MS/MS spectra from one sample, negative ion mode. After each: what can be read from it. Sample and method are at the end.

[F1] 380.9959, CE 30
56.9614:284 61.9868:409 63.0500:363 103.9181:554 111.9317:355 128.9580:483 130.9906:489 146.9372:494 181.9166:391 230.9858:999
Likely inorganic or metal-containing ion. Confidence 0.65. Elutes at 2826 s.

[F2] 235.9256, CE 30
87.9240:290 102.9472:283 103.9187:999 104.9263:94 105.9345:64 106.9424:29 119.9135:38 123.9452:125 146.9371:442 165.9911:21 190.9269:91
Likely inorganic or metal-containing ion. Confidence 0.80. Elutes at 2825 s.

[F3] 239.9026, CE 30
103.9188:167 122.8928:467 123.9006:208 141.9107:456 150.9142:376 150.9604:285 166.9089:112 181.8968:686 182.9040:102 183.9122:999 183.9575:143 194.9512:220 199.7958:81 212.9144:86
Likely inorganic or metal-containing ion. Confidence 0.80. Elutes at 2822 s.

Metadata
Species named by the depositors: Reticulitermes speratus
Mass spectrometer: Q Exactive
This injection: sex: female; isolate: SQMC_MT548; organism: Reticulitermes speratus; tissue: Secondary queen midgut content
